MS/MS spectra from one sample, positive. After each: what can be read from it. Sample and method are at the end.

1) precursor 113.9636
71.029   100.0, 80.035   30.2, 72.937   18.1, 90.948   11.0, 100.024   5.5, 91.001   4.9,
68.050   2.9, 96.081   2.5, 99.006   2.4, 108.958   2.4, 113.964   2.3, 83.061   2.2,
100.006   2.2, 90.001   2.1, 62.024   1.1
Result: Reads as iron adduct ion (FeC2H4NO+). This scan alone may not settle the call. tR 348 s.

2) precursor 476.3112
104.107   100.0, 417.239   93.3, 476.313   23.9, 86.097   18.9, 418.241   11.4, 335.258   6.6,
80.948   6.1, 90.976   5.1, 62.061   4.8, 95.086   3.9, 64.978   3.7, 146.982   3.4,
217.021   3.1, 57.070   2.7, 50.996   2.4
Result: Likely the lipid LPC O-14:0 (C22H48NO6P, [M+Na]+). tR 348 s.
Assigned peaks: 62.061 C2H8NO+ | 86.097 C5H12N+ | 104.107 C5H14NO+ | 335.258 C21H35O3+ | 417.239 C19H39NaO6P+ | 476.313 C22H48NNaO6P+ precursor

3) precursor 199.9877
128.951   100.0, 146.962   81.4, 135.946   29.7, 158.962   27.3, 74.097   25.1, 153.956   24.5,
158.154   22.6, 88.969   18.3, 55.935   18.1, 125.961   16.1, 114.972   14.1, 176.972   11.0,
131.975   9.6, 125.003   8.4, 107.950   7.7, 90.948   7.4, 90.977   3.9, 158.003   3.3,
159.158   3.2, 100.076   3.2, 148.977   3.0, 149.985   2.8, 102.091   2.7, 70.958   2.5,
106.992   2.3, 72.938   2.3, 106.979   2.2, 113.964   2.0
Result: Reads as inorganic or metal-containing ion. tR 348 s.

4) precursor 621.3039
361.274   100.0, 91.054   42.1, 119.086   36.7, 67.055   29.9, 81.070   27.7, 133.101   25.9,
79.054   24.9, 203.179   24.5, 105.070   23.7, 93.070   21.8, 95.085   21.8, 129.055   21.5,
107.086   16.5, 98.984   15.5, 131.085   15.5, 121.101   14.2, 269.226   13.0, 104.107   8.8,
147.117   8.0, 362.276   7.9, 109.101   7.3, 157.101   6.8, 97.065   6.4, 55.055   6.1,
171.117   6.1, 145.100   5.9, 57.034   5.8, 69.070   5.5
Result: Tentatively the lipid LPI 20:4 (C29H49O12P, [M+H]+). tR 349 s.
Assigned peaks: 55.055 C4H7+ | 57.034 C3H5O+ | 67.055 C5H7+ | 69.070 C5H9+ | 79.054 C6H7+ | 81.070 C6H9+ | 91.054 C7H7+ | 93.070 C7H9+ | 95.085 C7H11+ | 97.065 C6H9O+ | 98.984 H4O4P+ | 105.070 C8H9+ | 107.086 C8H11+ | 109.101 C8H13+ | 119.086 C9H11+ | 121.101 C9H13+ | 129.055 C6H9O3+ | 131.085 C10H11+ | 133.101 C10H13+ | 145.100 C11H13+ | 147.117 C11H15+ | 157.101 C12H13+ | 171.117 C13H15+ | 203.179 C15H23+ | 269.226 C20H29+ | 361.274 C23H37O3+

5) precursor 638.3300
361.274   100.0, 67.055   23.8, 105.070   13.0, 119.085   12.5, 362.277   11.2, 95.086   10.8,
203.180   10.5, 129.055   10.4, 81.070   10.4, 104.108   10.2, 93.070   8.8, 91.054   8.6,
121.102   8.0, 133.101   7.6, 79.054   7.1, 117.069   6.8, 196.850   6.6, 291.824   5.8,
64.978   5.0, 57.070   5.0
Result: Likely the lipid LPI 20:4 (C29H49O12P, [M+NH4]+). tR 349 s.
Assigned peaks: 57.070 C4H9+ | 67.055 C5H7+ | 79.054 C6H7+ | 81.070 C6H9+ | 91.054 C7H7+ | 93.070 C7H9+ | 95.086 C7H11+ | 105.070 C8H9+ | 117.069 C9H9+ | 119.085 C9H11+ | 121.102 C9H13+ | 129.055 C6H9O3+ | 133.101 C10H13+ | 361.274 C23H37O3+

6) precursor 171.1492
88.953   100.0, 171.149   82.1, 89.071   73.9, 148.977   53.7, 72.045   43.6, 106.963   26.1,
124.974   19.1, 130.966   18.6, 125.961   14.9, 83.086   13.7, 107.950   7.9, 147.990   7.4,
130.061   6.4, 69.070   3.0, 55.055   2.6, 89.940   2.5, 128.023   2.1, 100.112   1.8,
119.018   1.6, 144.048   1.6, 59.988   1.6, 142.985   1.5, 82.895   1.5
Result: Ion C9H19N2O+, likely [M+H]+ of C9H18N2O; structure open. Some main peaks are unassigned, so the spectrum may be mixed. tR 350 s.

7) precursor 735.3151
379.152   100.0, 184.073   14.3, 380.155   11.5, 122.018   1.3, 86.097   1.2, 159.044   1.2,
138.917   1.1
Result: Candidate ion formulas, none certain: C40H51N2O7S2+ (score 0.18, explains 95%). tR 351 s.

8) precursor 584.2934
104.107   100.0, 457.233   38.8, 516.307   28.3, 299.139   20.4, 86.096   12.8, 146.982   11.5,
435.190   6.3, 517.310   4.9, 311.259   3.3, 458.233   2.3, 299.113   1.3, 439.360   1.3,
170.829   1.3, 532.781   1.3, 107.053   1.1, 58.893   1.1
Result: Small ions: 104.107 C5H14NO+, 86.096 C5H12N+. Commonly read as 104.107 (choline), though other structures fit. tR 352 s.

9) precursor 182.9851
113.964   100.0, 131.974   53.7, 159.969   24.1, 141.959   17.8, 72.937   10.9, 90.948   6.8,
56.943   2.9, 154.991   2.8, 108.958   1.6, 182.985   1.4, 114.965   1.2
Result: Reads as inorganic or metal-containing ion. tR 352 s.

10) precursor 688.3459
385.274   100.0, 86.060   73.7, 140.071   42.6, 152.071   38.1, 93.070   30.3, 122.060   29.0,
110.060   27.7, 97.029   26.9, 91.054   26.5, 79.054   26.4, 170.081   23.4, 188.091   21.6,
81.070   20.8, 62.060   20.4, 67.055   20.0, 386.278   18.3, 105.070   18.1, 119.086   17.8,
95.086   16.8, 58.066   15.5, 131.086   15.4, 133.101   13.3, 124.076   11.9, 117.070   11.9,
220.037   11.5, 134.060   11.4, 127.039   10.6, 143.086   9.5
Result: [M+H]+ of C33H54NO12P; a weak lead is CCC=CCC=CCC=CCC=CCC=CCC=CCCC(=O)OC(CO)COP(=O)(O)OCCNCC1(O)OCC(O)C(O)C1O or something close to it. tR 353 s.
Assigned peaks: 58.066 C3H8N+ | 62.060 C2H8NO+ | 67.055 C5H7+ | 79.054 C6H7+ | 81.070 C6H9+ | 86.060 C4H8NO+ | 91.054 C7H7+ | 93.070 C7H9+ | 95.086 C7H11+ | 97.029 C5H5O2+ | 105.070 C8H9+ | 110.060 C6H8NO+ | 117.070 C9H9+ | 119.086 C9H11+ | 122.060 C7H8NO+ | 124.076 C7H10NO+ | 127.039 C6H7O3+ | 131.086 C10H11+ | 133.101 C10H13+ | 134.060 C8H8NO+ | 140.071 C7H10NO2+ | 143.086 C11H11+ | 152.071 C8H10NO2+ | 170.081 C8H12NO3+ | 188.091 C8H14NO4+ | 220.037 C7H11NO5P+ | 385.274 C25H37O3+
Chance of each structure for C33H54NO12P [M+H]+: 0.30 CCC=CCC=CCC=CCC=CCC=CCC=CCCC(=O)OCC(O)COP(=O)(O)OCCNCC1(O)OCC(O)C(O)C1O | 0.29 CCC=CCC=CCC=CCC=CCC=CCC=CCCC(=O)OC(CO)COP(=O)(O)OCCNCC1(O)OCC(O)C(O)C1O | 0.41 other

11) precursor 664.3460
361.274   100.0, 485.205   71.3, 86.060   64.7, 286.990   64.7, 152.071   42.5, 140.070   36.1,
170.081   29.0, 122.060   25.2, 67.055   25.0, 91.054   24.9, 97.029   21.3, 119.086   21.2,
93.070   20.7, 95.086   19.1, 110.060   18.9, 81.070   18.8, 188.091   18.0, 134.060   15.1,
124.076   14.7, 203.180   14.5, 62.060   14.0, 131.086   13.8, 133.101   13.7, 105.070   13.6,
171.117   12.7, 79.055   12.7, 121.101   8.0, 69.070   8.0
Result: Ion C31H55NO12P+, likely [M+H]+ of C31H54NO12P; structure open. tR 353 s.
Assigned peaks: 62.060 C2H8NO+ | 67.055 C5H7+ | 69.070 C5H9+ | 79.055 C6H7+ | 81.070 C6H9+ | 86.060 C4H8NO+ | 91.054 C7H7+ | 93.070 C7H9+ | 95.086 C7H11+ | 97.029 C5H5O2+ | 105.070 C8H9+ | 110.060 C6H8NO+ | 119.086 C9H11+ | 121.101 C9H13+ | 122.060 C7H8NO+ | 124.076 C7H10NO+ | 131.086 C10H11+ | 133.101 C10H13+ | 134.060 C8H8NO+ | 140.070 C7H10NO2+ | 152.071 C8H10NO2+ | 170.081 C8H12NO3+ | 171.117 C13H15+ | 188.091 C8H14NO4+ | 203.180 C15H23+ | 361.274 C23H37O3+
Chance of each structure for C31H54NO12P [M+H]+: 0.08 CCCCCC=CCC=CCC=CCC=CCCCC(=O)OC(CO)COP(=O)(O)OCCNCC1(O)OCC(O)C(O)C1O (in silico) | 0.03 CCCCCC=CCC=CCC=CCC=CCCCC(=O)OCC(O)COP(=O)(O)OCCNCC1(O)OCC(O)C(O)C1O (in silico) | 0.89 other

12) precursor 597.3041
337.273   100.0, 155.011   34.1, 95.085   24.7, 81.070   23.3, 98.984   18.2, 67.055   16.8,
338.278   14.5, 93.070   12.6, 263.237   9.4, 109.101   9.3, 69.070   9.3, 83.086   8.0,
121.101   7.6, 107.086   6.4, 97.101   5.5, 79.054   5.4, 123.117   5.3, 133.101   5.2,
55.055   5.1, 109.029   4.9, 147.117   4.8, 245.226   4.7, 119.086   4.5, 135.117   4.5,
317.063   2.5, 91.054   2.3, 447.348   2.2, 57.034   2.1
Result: Tentatively the lipid LPI 18:2 (C27H49O12P, [M+H]+). tR 353 s.
Assigned peaks: 55.055 C4H7+ | 67.055 C5H7+ | 69.070 C5H9+ | 79.054 C6H7+ | 81.070 C6H9+ | 83.086 C6H11+ | 93.070 C7H9+ | 95.085 C7H11+ | 97.101 C7H13+ | 98.984 H4O4P+ | 107.086 C8H11+ | 109.029 C6H5O2+ | 109.101 C8H13+ | 119.086 C9H11+ | 121.101 C9H13+ | 123.117 C9H15+ | 133.101 C10H13+ | 135.117 C10H15+ | 147.117 C11H15+ | 155.011 C3H8O5P+ | 245.226 C18H29+ | 263.237 C18H31O+ | 337.273 C21H37O3+

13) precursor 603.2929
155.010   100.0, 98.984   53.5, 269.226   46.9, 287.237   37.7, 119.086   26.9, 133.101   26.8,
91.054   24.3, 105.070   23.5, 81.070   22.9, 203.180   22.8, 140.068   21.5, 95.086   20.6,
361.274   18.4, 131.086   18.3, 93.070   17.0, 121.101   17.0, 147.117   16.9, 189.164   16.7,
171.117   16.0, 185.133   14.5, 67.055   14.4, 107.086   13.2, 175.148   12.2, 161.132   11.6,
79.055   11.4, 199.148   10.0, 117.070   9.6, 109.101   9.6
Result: Tentative composition C29H48O11P+. tR 354 s.
Assigned peaks: 67.055 C5H7+ | 79.055 C6H7+ | 81.070 C6H9+ | 91.054 C7H7+ | 93.070 C7H9+ | 95.086 C7H11+ | 98.984 H4O4P+ | 105.070 C8H9+ | 107.086 C8H11+ | 109.101 C8H13+ | 117.070 C9H9+ | 119.086 C9H11+ | 121.101 C9H13+ | 131.086 C10H11+ | 133.101 C10H13+ | 147.117 C11H15+ | 155.010 C3H8O5P+ | 161.132 C12H17+ | 171.117 C13H15+ | 175.148 C13H19+ | 185.133 C14H17+ | 189.164 C14H21+ | 199.148 C15H19+ | 203.180 C15H23+ | 269.226 C20H29+ | 287.237 C20H31O+ | 361.274 C23H37O3+

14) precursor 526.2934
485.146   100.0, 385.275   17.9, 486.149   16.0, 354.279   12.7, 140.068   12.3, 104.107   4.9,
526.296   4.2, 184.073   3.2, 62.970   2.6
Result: The ion is C27H45NO7P+. This scan alone may not settle the call. Some main peaks are unassigned, so the spectrum may be mixed. tR 354 s.

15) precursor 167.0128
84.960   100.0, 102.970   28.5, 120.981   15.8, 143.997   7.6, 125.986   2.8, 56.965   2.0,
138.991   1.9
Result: Reads as inorganic or metal-containing ion. tR 354 s.
